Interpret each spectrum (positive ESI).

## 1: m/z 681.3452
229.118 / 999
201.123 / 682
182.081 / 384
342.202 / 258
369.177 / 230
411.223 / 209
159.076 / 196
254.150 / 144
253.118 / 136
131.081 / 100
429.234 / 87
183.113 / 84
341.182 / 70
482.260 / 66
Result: Ion C31H49N6O11+, likely [M+H]+ of C31H48N6O11; structure open. Estimated probability 0.76. Elutes at 3.3 min.
Assigned peaks: 131.081 C5H11N2O2+; 159.076 C6H11N2O3+; 182.081 C9H12NO3+; 183.113 C9H15N2O2+; 201.123 C9H17N2O3+; 229.118 C10H17N2O4+; 253.118 C12H17N2O4+; 254.150 C12H20N3O3+; 342.202 C16H28N3O5+
Ranked candidates for C31H48N6O11 [M+H]+: CCC(C)C(NC(=O)C(CO)NC(=O)C(NC(=O)C(N)CCC(=O)O)C(C)C)C(=O)NC(CO)C(=O)NC(Cc1ccccc1)C(=O)O (in silico) (0.08); CCC(C)C(NC(=O)C(C)NC(=O)C(NC(=O)C(N)C(C)O)C(C)C)C(=O)NC(Cc1ccc(O)cc1)C(=O)NC(CC(=O)O)C(=O)O (0.07); not listed (0.85)

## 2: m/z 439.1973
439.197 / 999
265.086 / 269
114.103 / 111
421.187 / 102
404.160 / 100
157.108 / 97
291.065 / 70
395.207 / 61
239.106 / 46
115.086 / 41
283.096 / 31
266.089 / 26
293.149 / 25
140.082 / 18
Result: Ion C23H27N4O5+, likely [M+H]+ of C23H26N4O5; structure open. Estimated probability 0.82. Elutes at 3.3 min.
Assigned peaks: 114.103 C5H12N3+; 115.086 C5H11N2O+; 140.082 C6H10N3O+; 157.108 C6H13N4O+; 239.106 C16H15O2+; 265.086 C17H13O3+; 283.096 C17H15O4+; 291.065 C18H11O4+; 293.149 C15H21N2O4+; 395.207 C22H27N4O3+ (loss of CO2); 404.160 C23H22N3O4+ (loss of H2O + NH3); 421.187 C23H25N4O4+ (loss of H2O); 439.197 C23H27N4O5+ precursor
Ranked candidates for C23H26N4O5 [M+H]+: NC(N)=NCCCCNC(=O)C=Cc1ccc2c(c1)C(C(=O)O)C(c1ccc(O)cc1)O2 (0.09); NC(N)=NCCCCNC(=O)C1c2cc(C=CC(=O)O)ccc2OC1c1ccc(O)cc1 (0.09); N=C(N)NCCCCNC(=O)C1C(=Cc2ccc(O)cc2)C(=O)OC1c1ccc(O)cc1 (in silico) (0.03); not listed (0.79)

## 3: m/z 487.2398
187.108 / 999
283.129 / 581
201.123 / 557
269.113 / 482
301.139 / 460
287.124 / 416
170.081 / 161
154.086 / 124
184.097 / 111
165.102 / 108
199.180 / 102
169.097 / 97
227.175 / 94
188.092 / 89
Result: Small ions: 170.081 C8H12NO3+, 169.097 C8H13N2O2+, 165.102 C9H13N2O+, 154.086 C8H12NO2+. Tentative formulas, best first: C21H35N4O9+ (100% of fragment height). Elutes at 3.3 min.

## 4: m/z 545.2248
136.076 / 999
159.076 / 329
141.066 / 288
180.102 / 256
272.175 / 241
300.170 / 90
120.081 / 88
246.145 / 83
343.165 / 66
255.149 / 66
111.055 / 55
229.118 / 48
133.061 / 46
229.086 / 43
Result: Small ions: 159.076 C6H11N2O3+, 141.066 C6H9N2O2+, 136.076 C8H10NO+, 120.081 C8H10N+, 111.055 C5H7N2O+. Commonly read as 136.076 (tyrosine immonium), though other structures fit. Elutes at 3.3 min.

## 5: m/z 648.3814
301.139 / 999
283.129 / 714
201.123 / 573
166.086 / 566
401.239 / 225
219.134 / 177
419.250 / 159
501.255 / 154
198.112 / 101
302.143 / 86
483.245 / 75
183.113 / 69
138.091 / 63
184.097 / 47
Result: Small ions: 138.091 C8H12NO+. Tentative formulas, best first: C32H55N3NaO9+ (91% of fragment height). Elutes at 3.3 min.

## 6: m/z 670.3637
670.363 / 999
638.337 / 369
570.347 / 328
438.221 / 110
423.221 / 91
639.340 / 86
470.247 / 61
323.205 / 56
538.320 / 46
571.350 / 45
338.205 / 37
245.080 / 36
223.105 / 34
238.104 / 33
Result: Losses from the precursor: CH4O to 638.337, C5H8O4 to 538.320. Elutes at 3.3 min.

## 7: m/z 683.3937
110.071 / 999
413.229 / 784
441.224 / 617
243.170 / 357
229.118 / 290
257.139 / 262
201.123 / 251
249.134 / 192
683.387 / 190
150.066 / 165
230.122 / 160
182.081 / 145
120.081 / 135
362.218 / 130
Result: Small ions: 120.081 C8H10N+, 110.071 C5H8N3+. Commonly read as 110.071 (histidine immonium), though other structures fit. Elutes at 3.3 min.

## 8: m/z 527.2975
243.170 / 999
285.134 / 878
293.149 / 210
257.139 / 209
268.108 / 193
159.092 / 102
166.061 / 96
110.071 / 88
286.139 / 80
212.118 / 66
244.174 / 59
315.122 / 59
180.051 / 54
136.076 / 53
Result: Small ions: 159.092 C10H11N2+, 136.076 C8H10NO+, 110.071 C5H8N3+. Tentative formulas, best first: C27H39N6O5+ (96% of fragment height). Elutes at 3.3 min.

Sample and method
Organism or sample type: Streptomyces sp.
Acquired on: Q Exactive
Study design: Culture extracts of about 100 Streptomyces strains grown on ISP-2 agar medium were profiled by untargeted LC-MS/MS to expand public MS/MS data on actinomycete natural products. The design is a survey of many strains, with no treatment comparison.
Preparation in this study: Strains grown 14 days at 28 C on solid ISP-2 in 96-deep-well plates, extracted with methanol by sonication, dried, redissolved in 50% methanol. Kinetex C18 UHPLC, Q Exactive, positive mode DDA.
Material: culture extract
Method: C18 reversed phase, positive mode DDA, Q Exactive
Extract: methanol
Time: 14 days
Medium: ISP-2 agar
Data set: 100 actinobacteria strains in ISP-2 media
